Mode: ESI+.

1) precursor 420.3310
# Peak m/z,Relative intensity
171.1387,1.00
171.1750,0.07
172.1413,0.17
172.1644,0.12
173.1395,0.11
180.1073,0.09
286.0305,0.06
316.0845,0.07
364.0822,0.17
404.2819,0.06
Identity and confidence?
Best ion formula, uncertain: C22H46NO6+. This scan alone may not settle the call. Estimated probability 0.72. Elutes at 8.2 min.
Peaks: 171.1750 = C11H23O+ | 171.1387 = C10H19O2+

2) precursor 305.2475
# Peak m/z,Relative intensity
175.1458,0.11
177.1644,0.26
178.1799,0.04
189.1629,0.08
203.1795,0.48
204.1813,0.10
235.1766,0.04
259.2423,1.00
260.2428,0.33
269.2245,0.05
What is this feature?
Ion C20H33O2+, likely [M+H]+ of C20H32O2; structure open. This scan alone may not settle the call. Estimated probability 0.71. Elutes at 8.2 min.
Peaks: 259.2423 = C19H31+ (CH2O2 lost) | 203.1795 = C15H23+ | 189.1629 = C14H21+ | 177.1644 = C13H21+
Structure candidates for C20H32O2 [M+H]+, most likely first: 0.16 8(14)-Abietenic acid, CC(C)C1C=C2CCC3C(C)(C(=O)O)CCCC3(C)C2CC1 | 0.04 CCC1(C)C=C2CCC3C(C)(C(=O)O)CCCC3(C)C2CC1 | 0.04 8-Abietenic acid, CC(C)C1CCC2=C(CCC3C(C)(C(=O)O)CCCC23C)C1 | 0.76 other

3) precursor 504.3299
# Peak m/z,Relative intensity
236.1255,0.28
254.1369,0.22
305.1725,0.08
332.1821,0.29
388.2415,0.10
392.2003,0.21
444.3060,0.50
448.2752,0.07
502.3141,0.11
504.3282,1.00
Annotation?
Ion C27H47NNaO6+, likely [M+Na]+ of C27H47NO6; structure open. This scan alone may not settle the call. Estimated probability 0.86. Elutes at 8.4 min.
Peaks: 504.3282 = precursor | 444.3060 = C25H43NNaO4+ (C2H4O2 lost) | 332.1821 = C17H27NNaO4+ | 305.1725 = C16H26NaO4+ | 254.1369 = C11H21NNaO4+ | 236.1255 = C11H19NNaO3+

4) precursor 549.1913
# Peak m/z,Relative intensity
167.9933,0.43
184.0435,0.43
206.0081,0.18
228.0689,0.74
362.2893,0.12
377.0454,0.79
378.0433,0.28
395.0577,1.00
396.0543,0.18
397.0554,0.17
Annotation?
Best ion formula, uncertain: C27H37N2O4S3+. Elutes at 8.4 min.

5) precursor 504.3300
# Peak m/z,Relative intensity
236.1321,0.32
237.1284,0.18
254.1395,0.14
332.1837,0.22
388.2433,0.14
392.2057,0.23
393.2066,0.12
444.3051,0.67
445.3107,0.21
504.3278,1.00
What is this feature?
Composition C27H47NNaO6+; not identified further. This scan alone may not settle the call. Elutes at 8.4 min.

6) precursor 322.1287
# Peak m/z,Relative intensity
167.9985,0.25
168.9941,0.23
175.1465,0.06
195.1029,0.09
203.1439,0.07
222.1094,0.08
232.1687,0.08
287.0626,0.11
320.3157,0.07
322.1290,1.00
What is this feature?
Best ion formula, uncertain: C14H22ClN3NaO2+. Elutes at 8.4 min.

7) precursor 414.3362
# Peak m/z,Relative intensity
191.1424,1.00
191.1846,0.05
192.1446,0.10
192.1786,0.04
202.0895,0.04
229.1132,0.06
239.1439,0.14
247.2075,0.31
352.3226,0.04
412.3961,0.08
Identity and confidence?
Composition C27H44NO2+; not identified further. This scan alone may not settle the call. Estimated probability 0.91. Elutes at 8.5 min.
Peaks: 191.1424 = C13H19O+

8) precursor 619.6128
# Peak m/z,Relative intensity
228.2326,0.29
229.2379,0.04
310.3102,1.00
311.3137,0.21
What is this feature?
Best ion formula, uncertain: C40H79N2O2+. Estimated probability 0.77. Elutes at 8.5 min.
Peaks: 310.3102 = C20H40NO+ | 228.2326 = C14H30NO+

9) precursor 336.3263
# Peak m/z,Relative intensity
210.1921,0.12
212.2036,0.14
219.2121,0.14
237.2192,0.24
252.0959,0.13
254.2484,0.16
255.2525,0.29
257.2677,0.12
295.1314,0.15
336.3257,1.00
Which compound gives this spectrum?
Composition C22H42NO+; not identified further. This scan alone may not settle the call. Elutes at 8.6 min.

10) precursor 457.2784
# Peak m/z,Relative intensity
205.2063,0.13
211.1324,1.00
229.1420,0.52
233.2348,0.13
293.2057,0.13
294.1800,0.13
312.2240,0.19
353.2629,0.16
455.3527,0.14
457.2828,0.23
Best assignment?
Best ion formula, uncertain: C24H41O8+. Elutes at 8.7 min.

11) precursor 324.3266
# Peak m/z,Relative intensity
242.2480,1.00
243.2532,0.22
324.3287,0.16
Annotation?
Ion C21H42NO+, likely [M+H]+ of C21H41NO; structure open. This scan alone may not settle the call. Estimated probability 0.92. Elutes at 8.7 min.
Peaks: 324.3287 = precursor | 242.2480 = C15H32NO+ (C6H10 lost)
Structure candidates for C21H41NO [M+H]+, most likely first: 0.20 CCCCCCCCCCCCCCC(=O)NC1CCCCC1 (in silico) | 0.80 other

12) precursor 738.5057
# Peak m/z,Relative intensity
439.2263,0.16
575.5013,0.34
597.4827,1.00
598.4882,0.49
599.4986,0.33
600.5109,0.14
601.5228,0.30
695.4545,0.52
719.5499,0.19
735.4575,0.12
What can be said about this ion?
Composition C39H74NNaO8P+; not identified further. This ion alone may not settle the call. Elutes at 8.7 min.

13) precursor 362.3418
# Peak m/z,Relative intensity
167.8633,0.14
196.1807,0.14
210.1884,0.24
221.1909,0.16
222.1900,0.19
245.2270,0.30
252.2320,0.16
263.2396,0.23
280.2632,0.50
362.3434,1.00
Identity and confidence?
Ion C24H44NO+, likely [M+H]+ of C24H43NO; structure open. Elutes at 8.8 min.

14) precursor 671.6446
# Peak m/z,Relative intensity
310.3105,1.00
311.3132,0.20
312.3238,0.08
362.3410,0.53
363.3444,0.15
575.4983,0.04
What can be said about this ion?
Best ion formula, uncertain: C44H83N2O2+. This ion alone may not settle the call. Estimated probability 0.57. Elutes at 8.8 min.
Peaks: 362.3410 = C24H44NO+ | 310.3105 = C20H40NO+

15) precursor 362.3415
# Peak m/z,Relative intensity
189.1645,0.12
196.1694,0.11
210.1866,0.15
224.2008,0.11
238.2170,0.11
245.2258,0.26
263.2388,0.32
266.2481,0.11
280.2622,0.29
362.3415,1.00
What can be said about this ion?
Composition C24H44NO+; not identified further. Estimated probability 0.99. Elutes at 8.8 min.
Peaks: 362.3415 = precursor | 280.2622 = C18H34NO+ (C6H10 lost) | 266.2481 = C17H32NO+ (C7H12 lost) | 245.2258 = C18H29+ | 238.2170 = C15H28NO+ | 224.2008 = C14H26NO+ | 196.1694 = C12H22NO+ | 189.1645 = C14H21+

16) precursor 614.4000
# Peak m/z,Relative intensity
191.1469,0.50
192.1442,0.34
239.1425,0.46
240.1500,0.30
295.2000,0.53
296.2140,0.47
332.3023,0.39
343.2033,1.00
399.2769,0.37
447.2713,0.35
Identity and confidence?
Best ion formula, uncertain: C43H52NO2+. This scan alone may not settle the call. Much of the strong signal is not assigned to this ion. Elutes at 8.9 min.

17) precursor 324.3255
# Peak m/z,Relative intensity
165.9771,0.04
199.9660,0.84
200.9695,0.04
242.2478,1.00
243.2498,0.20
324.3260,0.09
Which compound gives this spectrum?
Ion C21H42NO+, likely [M+H]+ of C21H41NO; structure open. Much of the strong signal is not assigned to this ion. Elutes at 8.9 min.

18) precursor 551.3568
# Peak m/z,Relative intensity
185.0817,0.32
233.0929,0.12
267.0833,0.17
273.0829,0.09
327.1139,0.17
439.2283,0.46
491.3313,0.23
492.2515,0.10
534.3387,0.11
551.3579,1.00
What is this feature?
Best ion formula, uncertain: C29H52NaO8+. This scan alone may not settle the call. Elutes at 8.9 min.

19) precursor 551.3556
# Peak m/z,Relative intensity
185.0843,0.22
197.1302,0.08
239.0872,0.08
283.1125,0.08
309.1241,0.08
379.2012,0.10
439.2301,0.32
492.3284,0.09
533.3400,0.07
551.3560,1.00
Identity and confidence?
Best ion formula, uncertain: C29H52NaO8+. This scan alone may not settle the call. Elutes at 8.9 min.

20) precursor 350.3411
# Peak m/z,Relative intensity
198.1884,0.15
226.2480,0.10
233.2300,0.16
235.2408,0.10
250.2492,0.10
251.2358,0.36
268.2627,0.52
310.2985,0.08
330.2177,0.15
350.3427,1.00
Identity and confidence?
Ion C23H44NO+, likely [M+H]+ of C23H43NO; structure open. Elutes at 9.0 min.

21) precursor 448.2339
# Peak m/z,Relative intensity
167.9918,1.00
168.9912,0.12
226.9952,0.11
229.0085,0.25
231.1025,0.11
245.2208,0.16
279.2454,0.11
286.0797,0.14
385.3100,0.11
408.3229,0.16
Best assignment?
Best ion formula, uncertain: C25H38NO2S2+. This scan alone may not settle the call. Elutes at 9.0 min.

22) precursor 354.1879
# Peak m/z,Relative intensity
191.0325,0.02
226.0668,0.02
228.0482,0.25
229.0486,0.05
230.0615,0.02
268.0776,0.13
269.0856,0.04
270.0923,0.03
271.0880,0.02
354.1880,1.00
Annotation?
Ranked ion formulas (unconfirmed): C22H28NOS+ (40% of fragment height). Elutes at 9.0 min.

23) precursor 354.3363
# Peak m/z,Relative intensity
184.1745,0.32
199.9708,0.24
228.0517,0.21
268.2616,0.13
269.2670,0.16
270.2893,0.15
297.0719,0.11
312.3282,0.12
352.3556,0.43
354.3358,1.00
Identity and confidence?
Best ion formula, uncertain: C22H44NO2+. This scan alone may not settle the call. Elutes at 9.2 min.

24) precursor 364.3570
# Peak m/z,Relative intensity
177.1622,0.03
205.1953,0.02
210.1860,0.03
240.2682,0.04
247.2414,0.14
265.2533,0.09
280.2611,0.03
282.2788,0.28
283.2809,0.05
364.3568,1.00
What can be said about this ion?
Tentatively the lipid FA 18:1 amide of cyclohexylamine (C24H45NO, [M+H]+). Estimated probability 0.50. Elutes at 9.2 min.
Peaks: 364.3568 = precursor | 282.2788 = C18H36NO+ (C6H10 lost) | 265.2533 = C18H33O+ (C6H13N lost) | 247.2414 = C18H31+ | 240.2682 = C16H34N+ | 210.1860 = C13H24NO+ | 205.1953 = C15H25+

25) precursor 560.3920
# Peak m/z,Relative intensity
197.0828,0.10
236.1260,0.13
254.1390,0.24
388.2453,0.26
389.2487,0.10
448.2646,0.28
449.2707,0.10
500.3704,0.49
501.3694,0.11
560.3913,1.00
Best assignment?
Ion C31H55NNaO6+, likely [M+Na]+ of C31H55NO6; structure open. Estimated probability 0.82. Elutes at 9.2 min.
Peaks: 560.3913 = precursor | 500.3704 = C29H51NNaO4+ (C2H4O2 lost) | 448.2646 = C23H39NNaO6+ | 388.2453 = C21H35NNaO4+ | 254.1390 = C13H20NO4+ | 236.1260 = C11H19NNaO3+ | 197.0828 = C13H11NO+•

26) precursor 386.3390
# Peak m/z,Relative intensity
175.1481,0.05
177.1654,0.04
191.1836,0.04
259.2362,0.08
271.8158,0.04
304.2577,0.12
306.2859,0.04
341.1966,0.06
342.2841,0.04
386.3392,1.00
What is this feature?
Best ion formula, uncertain: C24H45NNaO+. This ion alone may not settle the call. Elutes at 9.2 min.

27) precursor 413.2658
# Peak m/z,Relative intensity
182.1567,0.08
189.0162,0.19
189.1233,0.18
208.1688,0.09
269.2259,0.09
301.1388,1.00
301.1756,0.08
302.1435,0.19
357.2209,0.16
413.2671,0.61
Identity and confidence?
Composition C24H38NaO4+; not identified further. Elutes at 9.3 min.

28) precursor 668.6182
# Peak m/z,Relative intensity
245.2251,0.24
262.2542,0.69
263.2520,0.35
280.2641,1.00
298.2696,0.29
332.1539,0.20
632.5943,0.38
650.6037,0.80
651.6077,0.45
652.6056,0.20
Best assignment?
Tentatively the lipid Cer 41:1;O4 (C41H81NO5, [M+H]+). Elutes at 9.4 min.

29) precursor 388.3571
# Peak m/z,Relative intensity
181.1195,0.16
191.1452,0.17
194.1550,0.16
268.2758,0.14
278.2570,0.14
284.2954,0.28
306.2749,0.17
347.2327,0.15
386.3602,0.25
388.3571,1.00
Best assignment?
Best ion formula, uncertain: C26H46NO+. This scan alone may not settle the call. Elutes at 9.5 min.

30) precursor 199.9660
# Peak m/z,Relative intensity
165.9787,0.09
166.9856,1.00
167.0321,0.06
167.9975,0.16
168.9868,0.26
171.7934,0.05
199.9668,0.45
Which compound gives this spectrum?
Likely inorganic or metal-containing ion. Estimated probability 0.80. Elutes at 9.6 min.

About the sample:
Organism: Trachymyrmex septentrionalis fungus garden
MS platform: maXis
Material: fungus garden
Method: C18 reversed phase, ESI, maXis Q-TOF
Extract: dichloromethane/methanol
Study: NSF T septentrionalis Fungus Gardens Extracts 01
MassIVE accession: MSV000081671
